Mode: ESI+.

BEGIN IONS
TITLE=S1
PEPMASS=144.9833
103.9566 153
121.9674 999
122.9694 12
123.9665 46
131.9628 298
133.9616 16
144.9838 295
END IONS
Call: Reads as chromium adduct ion (CrC2H7NO3+). A better scan would help confirm this. Confidence 0.84. It comes off at 11.9 min.

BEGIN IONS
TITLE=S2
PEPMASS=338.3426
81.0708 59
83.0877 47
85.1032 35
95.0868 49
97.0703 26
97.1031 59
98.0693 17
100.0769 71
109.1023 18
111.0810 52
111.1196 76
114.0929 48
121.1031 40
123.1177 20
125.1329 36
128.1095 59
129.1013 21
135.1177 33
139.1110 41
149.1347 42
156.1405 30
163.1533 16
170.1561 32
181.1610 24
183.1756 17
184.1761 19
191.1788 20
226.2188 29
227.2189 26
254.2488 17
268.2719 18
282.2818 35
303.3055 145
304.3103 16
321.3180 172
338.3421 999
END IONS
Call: Ion formula C22H44NO+; adduct and structure open. A better scan would help confirm this. It comes off at 11.9 min.

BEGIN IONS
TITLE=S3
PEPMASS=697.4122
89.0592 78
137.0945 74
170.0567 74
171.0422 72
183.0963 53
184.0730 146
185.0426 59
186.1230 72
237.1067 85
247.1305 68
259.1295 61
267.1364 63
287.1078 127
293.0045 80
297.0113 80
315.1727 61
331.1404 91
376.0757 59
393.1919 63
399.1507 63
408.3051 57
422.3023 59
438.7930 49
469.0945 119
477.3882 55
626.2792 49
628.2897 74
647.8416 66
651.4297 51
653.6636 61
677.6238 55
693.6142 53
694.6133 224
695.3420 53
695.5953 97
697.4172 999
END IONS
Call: Unassigned. It comes off at 12.0 min.

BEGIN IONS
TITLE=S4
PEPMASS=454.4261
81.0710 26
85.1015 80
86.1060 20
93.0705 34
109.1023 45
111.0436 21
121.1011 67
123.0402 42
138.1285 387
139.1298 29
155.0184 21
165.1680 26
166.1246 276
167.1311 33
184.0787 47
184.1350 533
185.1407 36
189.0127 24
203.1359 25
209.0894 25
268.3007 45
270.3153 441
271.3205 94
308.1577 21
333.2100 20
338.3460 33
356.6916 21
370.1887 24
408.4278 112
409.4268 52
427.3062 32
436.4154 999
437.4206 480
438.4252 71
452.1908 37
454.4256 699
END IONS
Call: Tentatively 10-(octadecylamino)-10-oxodecanoic acid, CCCCCCCCCCCCCCCCCCNC(=O)CCCCCCCCC(=O)O or a related isomer (C28H55NO3, [M+H]+). Class: Fatty Acyls. Confidence 0.66. It comes off at 11.9 min.
Fragment ions: m/z 85.1015 C6H13+; m/z 121.1011 C9H13+; m/z 138.1285 C9H16N+; m/z 268.3007 C18H38N+; m/z 270.3153 C18H40N+; m/z 436.4154 C28H54NO2+ loss of H2O; m/z 454.4256 C28H56NO3+ (precursor)
Candidates for C28H55NO3 [M+H]+, with the chance of each: 10-(octadecylamino)-10-oxodecanoic acid, CCCCCCCCCCCCCCCCCCNC(=O)CCCCCCCCC(=O)O 66%; not listed 34%

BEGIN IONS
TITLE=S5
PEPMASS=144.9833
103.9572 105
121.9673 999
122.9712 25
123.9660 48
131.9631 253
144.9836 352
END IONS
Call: Reads as chromium adduct ion (CrC2H7NO3+). A better scan would help confirm this. Confidence 0.78. It comes off at 11.9 min.

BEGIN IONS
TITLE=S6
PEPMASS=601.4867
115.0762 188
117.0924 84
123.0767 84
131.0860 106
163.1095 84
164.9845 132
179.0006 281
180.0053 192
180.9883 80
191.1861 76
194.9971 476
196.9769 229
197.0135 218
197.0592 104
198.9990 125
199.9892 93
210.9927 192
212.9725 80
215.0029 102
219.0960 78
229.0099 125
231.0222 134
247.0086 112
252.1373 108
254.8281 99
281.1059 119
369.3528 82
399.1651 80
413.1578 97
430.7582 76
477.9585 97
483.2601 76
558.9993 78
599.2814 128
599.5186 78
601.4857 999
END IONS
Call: No confident match or formula. It comes off at 12.0 min.

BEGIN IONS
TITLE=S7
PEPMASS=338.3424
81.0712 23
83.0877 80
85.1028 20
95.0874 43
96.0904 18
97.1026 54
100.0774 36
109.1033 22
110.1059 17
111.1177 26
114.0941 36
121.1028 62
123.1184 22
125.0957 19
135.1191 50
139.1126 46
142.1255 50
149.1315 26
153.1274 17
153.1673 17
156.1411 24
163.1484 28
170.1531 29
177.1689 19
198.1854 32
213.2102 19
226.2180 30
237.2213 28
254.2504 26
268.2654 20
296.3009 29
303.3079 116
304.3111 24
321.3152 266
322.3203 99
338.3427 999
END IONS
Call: Ion formula C22H44NO+; adduct and structure open. A better scan would help confirm this. It comes off at 12.0 min.

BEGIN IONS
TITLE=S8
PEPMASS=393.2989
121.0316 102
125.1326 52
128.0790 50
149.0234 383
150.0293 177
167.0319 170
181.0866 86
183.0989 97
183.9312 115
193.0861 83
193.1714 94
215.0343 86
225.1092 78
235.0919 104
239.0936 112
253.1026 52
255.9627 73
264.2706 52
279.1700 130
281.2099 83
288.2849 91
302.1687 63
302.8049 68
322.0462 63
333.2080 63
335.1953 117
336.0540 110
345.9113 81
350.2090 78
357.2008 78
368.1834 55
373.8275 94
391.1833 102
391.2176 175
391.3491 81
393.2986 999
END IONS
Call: Ion formula probably C22H42NaO4+. A better scan would help confirm this. It comes off at 12.0 min.

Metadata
Organism or sample type: Mus musculus
Acquired on: maXis 4G
Preparation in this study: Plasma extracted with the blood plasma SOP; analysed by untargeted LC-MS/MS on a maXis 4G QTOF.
Group: germ-free mouse
Dataset: Nobel twin study blood plasma
Keywords: blood, serum, twins, NAFLD, Cirrhosis
